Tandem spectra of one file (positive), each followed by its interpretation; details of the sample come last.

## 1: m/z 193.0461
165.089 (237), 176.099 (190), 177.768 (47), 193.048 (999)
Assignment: Tentative composition C8H10NaO4+. Another ion of the same compound would help confirm this. Retention 75 s.

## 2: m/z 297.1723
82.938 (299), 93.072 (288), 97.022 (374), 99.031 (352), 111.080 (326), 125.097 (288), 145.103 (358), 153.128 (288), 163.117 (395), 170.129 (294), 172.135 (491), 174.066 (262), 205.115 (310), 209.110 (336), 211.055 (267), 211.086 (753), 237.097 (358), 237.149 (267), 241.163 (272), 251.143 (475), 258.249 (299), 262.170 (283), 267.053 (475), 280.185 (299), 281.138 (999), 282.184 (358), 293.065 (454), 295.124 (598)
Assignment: Low-mass fragments fit 172.135 C9H18NO2+, 93.072 C7H9+. Retention 226 s.

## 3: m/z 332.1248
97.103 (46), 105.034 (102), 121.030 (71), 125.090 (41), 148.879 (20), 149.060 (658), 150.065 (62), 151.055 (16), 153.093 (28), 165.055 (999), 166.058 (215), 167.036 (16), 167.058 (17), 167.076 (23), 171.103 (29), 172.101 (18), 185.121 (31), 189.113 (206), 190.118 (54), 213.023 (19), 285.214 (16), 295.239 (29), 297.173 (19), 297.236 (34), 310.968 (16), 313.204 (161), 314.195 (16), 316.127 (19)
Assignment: Formula candidates: C16H18N3O5+, score 0.13. Retention 282 s.

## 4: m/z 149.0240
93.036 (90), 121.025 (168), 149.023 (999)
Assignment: Ion formula C8H5O3+; adduct and structure open. This scan alone may not settle the call. Retention 503 s.

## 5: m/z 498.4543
84.994 (57), 98.989 (60), 106.074 (46), 139.149 (54, C10H19+), 169.117 (67), 180.991 (56), 211.217 (65), 214.184 (51), 226.204 (51), 242.212 (320, C14H28NO2+), 255.240 (41), 270.141 (42), 270.202 (150), 270.243 (999, C16H32NO2+), 271.217 (44), 271.242 (131, C20H31+), 272.242 (64), 275.276 (47), 289.226 (43), 298.283 (238), 299.242 (72), 316.274 (83), 326.301 (90), 354.292 (41), 418.412 (60), 481.346 (43), 481.429 (40), 496.396 (48)
Assignment: Tentative composition C30H60NO4+. This scan alone may not settle the call. Retention 543 s.

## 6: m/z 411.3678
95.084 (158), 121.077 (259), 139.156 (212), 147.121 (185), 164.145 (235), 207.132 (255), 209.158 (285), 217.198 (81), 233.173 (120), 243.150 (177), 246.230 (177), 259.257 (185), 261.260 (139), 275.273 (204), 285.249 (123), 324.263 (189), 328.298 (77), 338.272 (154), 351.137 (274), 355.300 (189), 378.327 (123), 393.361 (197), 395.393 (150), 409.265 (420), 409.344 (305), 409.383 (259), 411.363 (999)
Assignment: Losses from the precursor: H2O to 393.361. Low-mass fragments fit 164.145 C11H18N+. Retention 549 s.

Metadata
Organism: Homo sapiens
Mass spectrometer: maXis
Preparation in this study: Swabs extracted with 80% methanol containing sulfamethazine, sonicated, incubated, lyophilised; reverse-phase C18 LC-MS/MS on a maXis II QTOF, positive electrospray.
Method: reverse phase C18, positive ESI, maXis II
Material: skin swab
Extract: 80% methanol
Treatment: decomposition of donor body outdoors
Clinical group: deceased
Dataset: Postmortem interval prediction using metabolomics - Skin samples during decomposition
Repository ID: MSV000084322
